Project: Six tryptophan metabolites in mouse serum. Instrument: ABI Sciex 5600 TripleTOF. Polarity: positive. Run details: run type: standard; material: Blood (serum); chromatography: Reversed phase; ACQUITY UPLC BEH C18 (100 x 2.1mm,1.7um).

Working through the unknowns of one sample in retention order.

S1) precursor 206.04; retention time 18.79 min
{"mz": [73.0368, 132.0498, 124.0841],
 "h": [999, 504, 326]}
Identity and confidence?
Likely inorganic or metal-containing ion. This scan alone may not settle the call. Confidence 0.78.

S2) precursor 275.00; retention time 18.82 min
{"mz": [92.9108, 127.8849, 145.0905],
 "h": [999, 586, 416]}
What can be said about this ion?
Likely inorganic or metal-containing ion. This scan alone may not settle the call. Confidence 0.78.

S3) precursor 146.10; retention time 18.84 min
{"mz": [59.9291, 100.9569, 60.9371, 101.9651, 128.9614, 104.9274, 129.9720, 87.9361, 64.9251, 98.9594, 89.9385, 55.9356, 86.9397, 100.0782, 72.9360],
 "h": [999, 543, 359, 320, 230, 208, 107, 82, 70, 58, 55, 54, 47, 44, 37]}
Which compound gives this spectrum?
Likely inorganic or metal-containing ion. Confidence 0.80.

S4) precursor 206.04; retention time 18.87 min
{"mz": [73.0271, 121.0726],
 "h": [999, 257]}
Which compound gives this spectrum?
Likely inorganic or metal-containing ion. This scan alone may not settle the call. Confidence 0.78.

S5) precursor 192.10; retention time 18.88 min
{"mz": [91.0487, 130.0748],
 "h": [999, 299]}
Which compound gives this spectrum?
Likely inorganic or metal-containing ion. This scan alone may not settle the call. Confidence 0.78.

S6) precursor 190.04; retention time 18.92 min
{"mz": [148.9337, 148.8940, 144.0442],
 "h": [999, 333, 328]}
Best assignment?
Likely inorganic or metal-containing ion. This scan alone may not settle the call. Confidence 0.78.

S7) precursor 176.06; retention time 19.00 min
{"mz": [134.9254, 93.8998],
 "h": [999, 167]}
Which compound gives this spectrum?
Likely inorganic or metal-containing ion. This scan alone may not settle the call. Confidence 0.78.

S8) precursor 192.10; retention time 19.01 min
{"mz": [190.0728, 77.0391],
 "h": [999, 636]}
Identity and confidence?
Likely inorganic or metal-containing ion. This scan alone may not settle the call. Confidence 0.78.

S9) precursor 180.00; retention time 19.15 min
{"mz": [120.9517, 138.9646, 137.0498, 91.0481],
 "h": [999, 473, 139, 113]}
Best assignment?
Likely inorganic or metal-containing ion. This scan alone may not settle the call. Confidence 0.78.

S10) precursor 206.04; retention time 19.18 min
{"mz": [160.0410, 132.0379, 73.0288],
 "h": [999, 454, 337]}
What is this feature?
Likely inorganic or metal-containing ion. This scan alone may not settle the call. Confidence 0.78.

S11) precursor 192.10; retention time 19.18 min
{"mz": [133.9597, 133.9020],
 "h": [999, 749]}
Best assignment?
Likely inorganic or metal-containing ion. This scan alone may not settle the call. Confidence 0.78.

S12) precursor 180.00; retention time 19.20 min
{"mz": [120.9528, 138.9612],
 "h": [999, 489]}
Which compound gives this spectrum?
Likely inorganic or metal-containing ion. This scan alone may not settle the call. Confidence 0.78.

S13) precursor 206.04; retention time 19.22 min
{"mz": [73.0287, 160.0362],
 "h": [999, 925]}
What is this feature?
Likely inorganic or metal-containing ion. This scan alone may not settle the call. Confidence 0.78.

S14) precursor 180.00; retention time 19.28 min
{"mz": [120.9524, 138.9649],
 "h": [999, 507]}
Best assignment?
Likely inorganic or metal-containing ion. This scan alone may not settle the call. Confidence 0.78.

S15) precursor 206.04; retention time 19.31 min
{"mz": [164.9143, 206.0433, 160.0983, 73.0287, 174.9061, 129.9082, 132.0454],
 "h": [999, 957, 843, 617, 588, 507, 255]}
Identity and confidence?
Likely siloxane background ion. This scan alone may not settle the call. Confidence 0.93.

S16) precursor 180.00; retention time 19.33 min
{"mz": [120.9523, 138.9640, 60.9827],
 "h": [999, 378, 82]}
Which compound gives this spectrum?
Likely inorganic or metal-containing ion. Confidence 0.80.
